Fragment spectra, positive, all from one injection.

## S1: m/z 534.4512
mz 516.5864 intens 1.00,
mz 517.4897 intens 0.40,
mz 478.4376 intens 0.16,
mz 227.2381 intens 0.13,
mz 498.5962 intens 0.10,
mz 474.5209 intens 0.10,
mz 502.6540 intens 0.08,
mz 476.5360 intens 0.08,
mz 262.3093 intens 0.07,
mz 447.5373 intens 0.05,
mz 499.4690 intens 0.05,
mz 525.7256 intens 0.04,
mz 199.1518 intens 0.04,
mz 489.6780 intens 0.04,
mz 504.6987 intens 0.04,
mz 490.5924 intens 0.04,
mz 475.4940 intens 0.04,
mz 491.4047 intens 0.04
Tentative composition C33H60NO4+. This scan alone may not settle the call. tR 47.7 min.

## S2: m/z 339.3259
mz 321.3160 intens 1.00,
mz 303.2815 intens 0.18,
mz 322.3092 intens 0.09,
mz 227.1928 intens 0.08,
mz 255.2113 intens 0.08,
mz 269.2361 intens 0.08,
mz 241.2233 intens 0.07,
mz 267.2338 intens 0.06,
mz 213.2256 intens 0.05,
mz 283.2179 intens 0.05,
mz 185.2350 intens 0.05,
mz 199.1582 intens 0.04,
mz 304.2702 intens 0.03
Tentatively the lipid FA 22:1 (C22H42O2, [M+H]+). tR 45.5 min.
Annotated peaks: 321.3160 C22H41O+ loss of H2O

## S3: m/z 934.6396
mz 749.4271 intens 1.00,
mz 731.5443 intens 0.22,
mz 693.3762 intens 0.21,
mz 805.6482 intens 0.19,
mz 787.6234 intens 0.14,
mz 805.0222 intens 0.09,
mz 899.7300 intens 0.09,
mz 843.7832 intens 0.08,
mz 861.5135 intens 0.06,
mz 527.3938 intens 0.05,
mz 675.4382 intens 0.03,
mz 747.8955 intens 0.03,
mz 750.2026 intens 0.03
Tentatively CC(C)(C)c1cc(CCC(=O)OCC(CO)(COC(=O)CCc2cc(C(C)(C)C)c(O)c(C(C)(C)C)c2)COC(=O)CCc2cc(C(C)(C)C)c(O)c(C(C)(C)C)c2)cc(C(C)(C)C)c1O (C56H84O10, [M+NH4]+). This scan alone may not settle the call. tR 45.3 min.
Ranked candidates for C56H84O10 [M+NH4]+: 0.64 CC(C)(C)c1cc(CCC(=O)OCC(CO)(COC(=O)CCc2cc(C(C)(C)C)c(O)c(C(C)(C)C)c2)COC(=O)CCc2cc(C(C)(C)C)c(O)c(C(C)(C)C)c2)cc(C(C)(C)C)c1O; 0.36 none of these
Annotated peaks: 787.6234 C52H83O5+ loss of C4H5NO5; 749.4271 C44H61O10+ loss of C12H27N; 731.5443 C44H75O8+; 527.3938 C30H55O7+

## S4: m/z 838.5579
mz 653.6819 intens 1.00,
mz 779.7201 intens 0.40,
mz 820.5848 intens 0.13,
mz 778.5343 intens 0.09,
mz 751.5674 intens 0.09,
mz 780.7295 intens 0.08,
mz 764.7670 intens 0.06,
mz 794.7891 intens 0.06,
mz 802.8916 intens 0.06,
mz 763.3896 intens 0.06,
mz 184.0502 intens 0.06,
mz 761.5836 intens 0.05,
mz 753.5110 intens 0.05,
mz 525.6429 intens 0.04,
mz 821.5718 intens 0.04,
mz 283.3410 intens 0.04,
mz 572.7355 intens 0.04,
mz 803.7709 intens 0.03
Composition C46H81NO10P+; not identified further. This scan alone may not settle the call. Some main peaks are unassigned, so the spectrum may be mixed. tR 46.7 min.

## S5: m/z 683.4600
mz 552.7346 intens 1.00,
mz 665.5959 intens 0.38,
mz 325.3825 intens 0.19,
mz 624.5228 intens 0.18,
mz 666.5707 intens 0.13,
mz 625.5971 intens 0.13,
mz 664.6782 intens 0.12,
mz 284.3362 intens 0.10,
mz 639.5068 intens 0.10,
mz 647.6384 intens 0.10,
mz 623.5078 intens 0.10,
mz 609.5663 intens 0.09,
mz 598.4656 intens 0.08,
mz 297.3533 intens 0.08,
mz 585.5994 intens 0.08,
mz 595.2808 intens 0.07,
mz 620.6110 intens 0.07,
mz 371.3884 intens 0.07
Composition C40H63N2O7+; not identified further. Another ion of the same compound would help confirm this. Some main peaks are unassigned, so the spectrum may be mixed. tR 46.6 min.

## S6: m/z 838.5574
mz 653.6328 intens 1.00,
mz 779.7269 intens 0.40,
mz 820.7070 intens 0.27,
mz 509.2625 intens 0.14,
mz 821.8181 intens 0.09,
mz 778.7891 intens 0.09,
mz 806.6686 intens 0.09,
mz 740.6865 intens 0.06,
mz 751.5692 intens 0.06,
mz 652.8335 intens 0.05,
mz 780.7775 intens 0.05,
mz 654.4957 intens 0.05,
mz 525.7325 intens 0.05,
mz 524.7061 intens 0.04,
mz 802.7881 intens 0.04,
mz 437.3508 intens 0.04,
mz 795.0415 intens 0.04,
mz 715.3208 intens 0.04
Tentative composition C46H81NO10P+. Some main peaks are unassigned, so the spectrum may be mixed. tR 45.7 min.

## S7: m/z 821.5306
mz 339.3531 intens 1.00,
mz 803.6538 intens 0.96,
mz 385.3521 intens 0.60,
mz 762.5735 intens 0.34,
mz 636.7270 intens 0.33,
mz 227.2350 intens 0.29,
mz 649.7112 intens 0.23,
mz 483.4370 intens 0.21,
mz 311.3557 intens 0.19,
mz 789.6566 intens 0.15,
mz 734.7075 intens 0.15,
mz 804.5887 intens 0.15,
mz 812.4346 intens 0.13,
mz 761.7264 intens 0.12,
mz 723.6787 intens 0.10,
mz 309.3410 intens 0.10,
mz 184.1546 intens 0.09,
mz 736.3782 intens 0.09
Composition C46H78O10P+; not identified further. This scan alone may not settle the call. Some main peaks are unassigned, so the spectrum may be mixed. tR 46.1 min.

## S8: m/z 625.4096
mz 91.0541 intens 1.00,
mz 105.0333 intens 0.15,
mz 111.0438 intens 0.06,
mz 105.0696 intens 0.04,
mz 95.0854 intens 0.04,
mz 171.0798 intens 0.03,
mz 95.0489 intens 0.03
Fragments with one fitting formula: 91.0541 C7H7+. Commonly read as 91.0541 (benzyl or tropylium), though other structures fit. Formula candidates: C38H57O7+, score 0.14. tR 46.9 min.

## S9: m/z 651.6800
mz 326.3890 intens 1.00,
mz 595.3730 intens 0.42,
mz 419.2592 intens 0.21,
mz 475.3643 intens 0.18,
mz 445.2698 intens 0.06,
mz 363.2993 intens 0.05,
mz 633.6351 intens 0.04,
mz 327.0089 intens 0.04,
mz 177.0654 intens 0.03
Tentative composition C42H87N2O2+. This scan alone may not settle the call. Some main peaks are unassigned, so the spectrum may be mixed. tR 47.3 min.

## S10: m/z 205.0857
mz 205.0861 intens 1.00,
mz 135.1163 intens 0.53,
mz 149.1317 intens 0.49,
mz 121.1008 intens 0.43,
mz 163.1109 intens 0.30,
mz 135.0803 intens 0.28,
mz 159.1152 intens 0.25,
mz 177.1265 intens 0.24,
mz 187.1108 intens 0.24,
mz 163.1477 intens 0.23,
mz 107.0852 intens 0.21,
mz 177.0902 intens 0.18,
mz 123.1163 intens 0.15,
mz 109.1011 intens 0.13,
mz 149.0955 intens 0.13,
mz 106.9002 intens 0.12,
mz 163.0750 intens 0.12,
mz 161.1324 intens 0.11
Tentative composition C12H13O3+. This scan alone may not settle the call. tR 45.1 min.

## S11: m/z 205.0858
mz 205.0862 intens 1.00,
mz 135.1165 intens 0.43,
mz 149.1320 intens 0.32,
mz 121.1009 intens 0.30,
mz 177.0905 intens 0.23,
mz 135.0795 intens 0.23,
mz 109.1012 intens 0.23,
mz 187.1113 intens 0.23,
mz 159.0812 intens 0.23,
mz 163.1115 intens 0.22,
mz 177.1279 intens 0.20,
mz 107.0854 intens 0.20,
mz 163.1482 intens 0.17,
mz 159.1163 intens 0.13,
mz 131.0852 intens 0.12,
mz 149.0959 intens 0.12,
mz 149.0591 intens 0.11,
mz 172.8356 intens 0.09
Composition C12H13O3+; not identified further. tR 47.3 min.

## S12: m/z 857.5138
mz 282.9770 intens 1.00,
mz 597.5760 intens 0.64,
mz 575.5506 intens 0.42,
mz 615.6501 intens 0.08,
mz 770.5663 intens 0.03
Likely the lipid PI 34:2 (C43H79O13P, [M+Na]+). This scan alone may not settle the call. tR 47.1 min.

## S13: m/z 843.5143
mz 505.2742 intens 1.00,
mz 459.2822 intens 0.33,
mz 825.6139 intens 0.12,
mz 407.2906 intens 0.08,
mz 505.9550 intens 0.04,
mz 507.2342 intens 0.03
Tentative composition C46H77NaO10P+. This scan alone may not settle the call. tR 45.8 min.

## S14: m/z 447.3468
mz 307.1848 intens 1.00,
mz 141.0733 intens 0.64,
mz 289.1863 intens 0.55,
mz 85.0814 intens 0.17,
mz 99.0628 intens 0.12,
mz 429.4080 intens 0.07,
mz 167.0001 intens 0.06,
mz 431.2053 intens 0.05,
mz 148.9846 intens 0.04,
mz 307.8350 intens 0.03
Tentative composition C28H47O4+. This scan alone may not settle the call. Some main peaks are unassigned, so the spectrum may be mixed. tR 47.3 min.

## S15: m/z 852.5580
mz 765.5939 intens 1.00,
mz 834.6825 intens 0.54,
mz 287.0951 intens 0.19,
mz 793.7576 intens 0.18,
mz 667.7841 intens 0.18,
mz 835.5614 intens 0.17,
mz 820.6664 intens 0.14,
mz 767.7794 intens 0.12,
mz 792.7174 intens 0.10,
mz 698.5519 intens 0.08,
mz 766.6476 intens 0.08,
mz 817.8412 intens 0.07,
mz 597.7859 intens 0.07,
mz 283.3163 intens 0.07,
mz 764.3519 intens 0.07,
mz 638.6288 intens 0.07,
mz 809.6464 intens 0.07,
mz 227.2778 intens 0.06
Tentative composition C43H83NO13P+. Another ion of the same compound would help confirm this. tR 47.0 min.

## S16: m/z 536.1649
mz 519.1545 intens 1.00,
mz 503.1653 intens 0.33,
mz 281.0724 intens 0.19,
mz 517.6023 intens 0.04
Likely siloxane background ion. This scan alone may not settle the call. tR 46.1 min.

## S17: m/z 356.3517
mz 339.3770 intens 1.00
Tentative composition C22H46NO2+. This scan alone may not settle the call. Some main peaks are unassigned, so the spectrum may be mixed. tR 47.5 min.

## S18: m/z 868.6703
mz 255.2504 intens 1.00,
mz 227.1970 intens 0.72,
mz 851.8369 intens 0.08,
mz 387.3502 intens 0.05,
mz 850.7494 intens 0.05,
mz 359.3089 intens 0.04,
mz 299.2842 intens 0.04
Composition C46H94NO13+; not identified further. This scan alone may not settle the call. Some main peaks are unassigned, so the spectrum may be mixed. tR 46.0 min.

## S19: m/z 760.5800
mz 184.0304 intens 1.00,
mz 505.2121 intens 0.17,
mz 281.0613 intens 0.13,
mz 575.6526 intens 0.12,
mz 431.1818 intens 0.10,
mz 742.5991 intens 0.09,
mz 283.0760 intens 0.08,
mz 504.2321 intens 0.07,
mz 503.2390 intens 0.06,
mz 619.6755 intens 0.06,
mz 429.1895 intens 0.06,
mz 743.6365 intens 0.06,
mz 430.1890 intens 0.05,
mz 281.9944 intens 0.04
Tentative composition C42H83NO8P+. Class: Glycerophospholipids. tR 45.4 min.

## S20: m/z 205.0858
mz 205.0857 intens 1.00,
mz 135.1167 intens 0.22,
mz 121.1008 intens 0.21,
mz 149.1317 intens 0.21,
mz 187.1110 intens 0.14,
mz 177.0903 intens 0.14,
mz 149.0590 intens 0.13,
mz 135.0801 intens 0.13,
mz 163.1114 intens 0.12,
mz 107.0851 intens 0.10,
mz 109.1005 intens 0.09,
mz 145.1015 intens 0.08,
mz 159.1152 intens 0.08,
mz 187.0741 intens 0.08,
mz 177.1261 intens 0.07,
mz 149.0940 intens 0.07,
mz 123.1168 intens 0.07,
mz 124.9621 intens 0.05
Composition C12H13O3+; not identified further. tR 46.2 min.

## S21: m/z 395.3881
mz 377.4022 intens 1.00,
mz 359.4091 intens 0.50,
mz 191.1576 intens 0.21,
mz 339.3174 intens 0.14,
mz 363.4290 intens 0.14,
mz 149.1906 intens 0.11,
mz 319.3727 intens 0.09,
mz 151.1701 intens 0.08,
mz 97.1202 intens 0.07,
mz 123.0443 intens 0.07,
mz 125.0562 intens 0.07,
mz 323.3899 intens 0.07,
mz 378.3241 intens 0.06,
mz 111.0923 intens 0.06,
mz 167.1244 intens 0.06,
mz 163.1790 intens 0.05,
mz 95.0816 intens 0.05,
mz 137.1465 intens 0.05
Composition C26H51O2+; not identified further. This scan alone may not settle the call. Some main peaks are unassigned, so the spectrum may be mixed. tR 45.9 min.

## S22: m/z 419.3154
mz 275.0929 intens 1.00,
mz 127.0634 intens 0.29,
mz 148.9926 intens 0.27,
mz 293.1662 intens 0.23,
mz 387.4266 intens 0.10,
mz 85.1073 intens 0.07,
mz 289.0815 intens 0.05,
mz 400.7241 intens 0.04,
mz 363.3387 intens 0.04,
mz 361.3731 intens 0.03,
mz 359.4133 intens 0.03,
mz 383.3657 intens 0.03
Composition C26H43O4+; not identified further. This scan alone may not settle the call. Some main peaks are unassigned, so the spectrum may be mixed. tR 45.8 min.

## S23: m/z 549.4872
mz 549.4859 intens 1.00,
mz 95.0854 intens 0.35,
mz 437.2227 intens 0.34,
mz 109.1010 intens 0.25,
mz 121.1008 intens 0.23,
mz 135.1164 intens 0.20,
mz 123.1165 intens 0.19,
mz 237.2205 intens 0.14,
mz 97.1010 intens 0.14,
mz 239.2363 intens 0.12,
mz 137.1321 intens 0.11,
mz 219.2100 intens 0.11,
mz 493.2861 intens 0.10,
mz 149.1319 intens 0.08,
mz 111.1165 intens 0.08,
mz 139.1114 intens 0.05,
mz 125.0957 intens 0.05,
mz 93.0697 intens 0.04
Likely formula C35H66O5 ([M+H-H2O]+, ion C35H65O4+). This scan alone may not settle the call. tR 46.9 min.
Annotated peaks: 549.4859 C35H65O4+ precursor; 239.2363 C16H31O+; 237.2205 C16H29O+; 219.2100 C16H27+; 149.1319 C11H17+; 139.1114 C9H15O+; 137.1321 C10H17+; 135.1164 C10H15+; 125.0957 C8H13O+; 123.1165 C9H15+; 121.1008 C9H13+; 111.1165 C8H15+; 109.1010 C8H13+; 97.1010 C7H13+; 95.0854 C7H11+; 93.0697 C7H9+

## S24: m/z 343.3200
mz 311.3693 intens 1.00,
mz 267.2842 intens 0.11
Tentative composition C21H43O3+. Some main peaks are unassigned, so the spectrum may be mixed. tR 46.3 min.

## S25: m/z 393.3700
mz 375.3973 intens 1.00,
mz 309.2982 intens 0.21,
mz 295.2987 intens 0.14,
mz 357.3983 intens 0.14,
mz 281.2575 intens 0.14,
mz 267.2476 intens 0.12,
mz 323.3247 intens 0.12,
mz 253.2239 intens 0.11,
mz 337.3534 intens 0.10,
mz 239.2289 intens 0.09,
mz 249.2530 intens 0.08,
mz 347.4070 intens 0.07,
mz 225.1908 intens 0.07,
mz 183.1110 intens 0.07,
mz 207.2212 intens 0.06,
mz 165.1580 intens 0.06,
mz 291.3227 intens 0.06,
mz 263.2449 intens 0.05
Tentative composition C26H49O2+. This scan alone may not settle the call. Some main peaks are unassigned, so the spectrum may be mixed. tR 47.7 min.

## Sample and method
Sample origin: Homo sapiens
Acquired on: LTQ Orbitrap Velos
Study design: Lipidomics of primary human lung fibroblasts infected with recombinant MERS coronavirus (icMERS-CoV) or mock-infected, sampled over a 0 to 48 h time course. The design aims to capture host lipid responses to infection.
Treatment: mock infection (control)
Time: 12 h
Method: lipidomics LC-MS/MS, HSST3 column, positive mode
Material: primary lung fibroblasts
Title: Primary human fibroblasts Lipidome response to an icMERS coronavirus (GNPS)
